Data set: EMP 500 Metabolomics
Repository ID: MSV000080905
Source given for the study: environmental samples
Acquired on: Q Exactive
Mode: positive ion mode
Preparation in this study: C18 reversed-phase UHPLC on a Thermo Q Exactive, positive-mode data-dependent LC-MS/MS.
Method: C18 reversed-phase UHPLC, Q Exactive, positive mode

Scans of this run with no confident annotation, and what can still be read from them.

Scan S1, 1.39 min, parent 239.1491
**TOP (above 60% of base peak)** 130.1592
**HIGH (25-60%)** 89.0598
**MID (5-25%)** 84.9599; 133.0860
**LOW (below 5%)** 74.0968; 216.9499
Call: Best ion formula, uncertain: C10H23O6+. Some main peaks are unassigned, so the spectrum may be mixed.

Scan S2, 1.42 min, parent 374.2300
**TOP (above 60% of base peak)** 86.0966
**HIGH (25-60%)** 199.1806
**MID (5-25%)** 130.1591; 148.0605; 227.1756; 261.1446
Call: [M+H]+ of C17H31N3O6; a weak lead is Ile-Ile-Glu, CCC(C)C(N)C(=O)NC(C(=O)NC(CCC(=O)O)C(=O)O)C(C)CC or something close to it. Estimated probability 0.51.
Ranked candidates for C17H31N3O6 [M+H]+: 16% Ile-Ile-Glu, CCC(C)C(N)C(=O)NC(C(=O)NC(CCC(=O)O)C(=O)O)C(C)CC; 10% Leu-Leu-Glu, CC(C)CC(N)C(=O)NC(CC(C)C)C(=O)NC(CCC(=O)O)C(=O)O; 7% Ile-Leu-Glu, CCC(C)C(N)C(=O)NC(CC(C)C)C(=O)NC(CCC(=O)O)C(=O)O; 5% Leu-Ile-Glu, CCC(C)C(NC(=O)C(N)CC(C)C)C(=O)NC(CCC(=O)O)C(=O)O; 62% not listed

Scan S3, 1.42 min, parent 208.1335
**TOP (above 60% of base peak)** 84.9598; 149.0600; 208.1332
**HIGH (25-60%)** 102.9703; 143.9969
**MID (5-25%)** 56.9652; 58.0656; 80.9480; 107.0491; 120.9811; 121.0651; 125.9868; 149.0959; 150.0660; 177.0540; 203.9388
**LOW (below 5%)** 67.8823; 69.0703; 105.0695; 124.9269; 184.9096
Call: Losses from the precursor: C3H9N to 149.0600. Fragment formulas: 149.0959 C10H13O+, 149.0600 C9H9O2+, 121.0651 C8H9O+, 107.0491 C7H7O+, 105.0695 C8H9+, 58.0656 C3H8N+. Best ion formula, uncertain: C12H18NO2+. Some main peaks are unassigned, so the spectrum may be mixed.

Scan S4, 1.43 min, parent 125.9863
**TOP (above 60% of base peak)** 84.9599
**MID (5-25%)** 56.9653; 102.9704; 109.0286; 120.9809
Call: Likely calcium adduct ion: CaC3H4NO2+. Estimated probability 0.65.

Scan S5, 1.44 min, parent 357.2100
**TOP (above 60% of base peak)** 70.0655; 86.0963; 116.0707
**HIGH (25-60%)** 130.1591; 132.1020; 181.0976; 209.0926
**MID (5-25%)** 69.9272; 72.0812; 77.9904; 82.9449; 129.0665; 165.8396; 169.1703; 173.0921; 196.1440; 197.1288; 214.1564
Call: Small ions: 169.1703 C10H21N2+, 130.1591 C8H20N+, 116.0707 C5H10NO2+, 86.0963 C5H12N+, 72.0812 C4H10N+, 70.0655 C4H8N+. No confident formula. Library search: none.

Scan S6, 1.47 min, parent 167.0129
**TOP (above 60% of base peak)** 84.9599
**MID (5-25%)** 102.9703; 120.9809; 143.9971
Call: Likely inorganic or metal-containing ion. Estimated probability 0.80.

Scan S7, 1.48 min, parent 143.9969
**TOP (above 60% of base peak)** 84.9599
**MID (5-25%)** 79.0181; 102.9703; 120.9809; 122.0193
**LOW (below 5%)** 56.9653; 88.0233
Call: Likely inorganic or metal-containing ion. Estimated probability 0.80.

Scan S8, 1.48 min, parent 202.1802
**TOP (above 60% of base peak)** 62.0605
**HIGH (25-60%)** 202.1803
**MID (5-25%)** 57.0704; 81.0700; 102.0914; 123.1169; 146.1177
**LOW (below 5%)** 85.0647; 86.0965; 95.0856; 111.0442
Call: Peaks explained: 123.1169 C9H15+, 81.0700 C6H9+, 62.0605 C2H8NO+, 57.0704 C4H9+. [M+H]+ of C11H23NO2, probably 4-Hydroxy-1-(2-hydroxyethyl)-2,2,6,6-tetramethylpiperidine, CC1(C)CC(O)CC(C)(C)N1CCO. Estimated probability 0.84.
Ranked candidates for C11H23NO2 [M+H]+: 84% 4-Hydroxy-1-(2-hydroxyethyl)-2,2,6,6-tetramethylpiperidine, CC1(C)CC(O)CC(C)(C)N1CCO; 16% not listed

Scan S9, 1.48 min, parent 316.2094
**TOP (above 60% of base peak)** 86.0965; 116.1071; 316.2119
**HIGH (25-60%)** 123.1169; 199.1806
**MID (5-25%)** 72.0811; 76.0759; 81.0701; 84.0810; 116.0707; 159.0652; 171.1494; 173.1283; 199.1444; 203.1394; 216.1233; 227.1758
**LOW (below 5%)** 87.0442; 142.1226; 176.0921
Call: Best ion formula, uncertain: C16H30NO5+. A better scan would help confirm this. Estimated probability 0.57.
Ranked candidates for C16H29NO5 [M+H]+: 27% COC(=O)CCC(=O)OCCN1C(C)(C)CC(O)CC1(C)C; 3% C=C(CC(=O)OC)OOCCN1C(C)(C)CC(O)CC1(C)C; 70% not listed

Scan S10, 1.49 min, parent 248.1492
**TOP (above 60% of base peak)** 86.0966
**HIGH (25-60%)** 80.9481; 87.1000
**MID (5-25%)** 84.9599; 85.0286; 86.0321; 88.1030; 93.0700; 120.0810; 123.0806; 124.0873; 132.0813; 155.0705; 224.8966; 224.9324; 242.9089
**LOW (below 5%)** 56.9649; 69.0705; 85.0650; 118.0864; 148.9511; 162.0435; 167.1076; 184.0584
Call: Losses from the precursor: C6H10O5 to 86.0966. Best ion formula, uncertain: C11H22NO5+.

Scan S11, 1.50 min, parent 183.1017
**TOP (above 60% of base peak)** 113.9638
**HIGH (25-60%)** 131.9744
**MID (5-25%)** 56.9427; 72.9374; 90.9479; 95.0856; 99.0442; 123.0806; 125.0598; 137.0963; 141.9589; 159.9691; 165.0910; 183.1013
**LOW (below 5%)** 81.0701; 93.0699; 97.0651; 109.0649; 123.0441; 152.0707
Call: Likely inorganic or metal-containing ion. Estimated probability 0.80.

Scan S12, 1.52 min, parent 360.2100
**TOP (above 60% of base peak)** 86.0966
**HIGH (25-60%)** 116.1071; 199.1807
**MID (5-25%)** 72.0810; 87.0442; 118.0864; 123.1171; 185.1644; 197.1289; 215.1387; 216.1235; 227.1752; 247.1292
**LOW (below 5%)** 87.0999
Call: Best ion formula, uncertain: C16H30N3O6+. A better scan would help confirm this. Estimated probability 0.68.

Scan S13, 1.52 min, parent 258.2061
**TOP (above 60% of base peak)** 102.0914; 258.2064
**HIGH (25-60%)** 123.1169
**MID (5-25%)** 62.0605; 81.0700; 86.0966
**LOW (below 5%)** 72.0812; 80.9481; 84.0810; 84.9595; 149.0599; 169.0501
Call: Fragment formulas: 123.1169 C9H15+, 102.0914 C5H12NO+, 86.0966 C5H12N+, 84.0810 C5H10N+, 81.0700 C6H9+, 62.0605 C2H8NO+. C14H28NO3+; most likely C14H27NO3 as [M+H]+. No structure assigned. Estimated probability 0.73.

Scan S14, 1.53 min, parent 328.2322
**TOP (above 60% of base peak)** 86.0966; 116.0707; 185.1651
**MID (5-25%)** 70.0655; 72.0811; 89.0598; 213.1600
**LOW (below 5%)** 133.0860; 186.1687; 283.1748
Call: Best ion formula, uncertain: C14H34NO7+. A better scan would help confirm this. Estimated probability 0.86.

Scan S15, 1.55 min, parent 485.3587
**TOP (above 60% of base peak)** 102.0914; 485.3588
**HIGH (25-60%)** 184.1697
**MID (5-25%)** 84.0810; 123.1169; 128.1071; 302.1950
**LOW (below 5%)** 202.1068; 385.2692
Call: [M+H]+ of C26H48N2O6, probably CC1(C)CC(OC(=O)CCC(=O)OC2CC(C)(C)N(CCO)C(C)(C)C2)CC(C)(C)N1CCO. Likely class: Piperidines. Estimated probability 0.72.
Ranked candidates for C26H48N2O6 [M+H]+: 72% CC1(C)CC(OC(=O)CCC(=O)OC2CC(C)(C)N(CCO)C(C)(C)C2)CC(C)(C)N1CCO; 4% CCON1C(C)(C)CC(OC(=O)CCC(=O)OC2CC(C)(C)N(OCC)C(C)(C)C2)CC1(C)C; 24% not listed
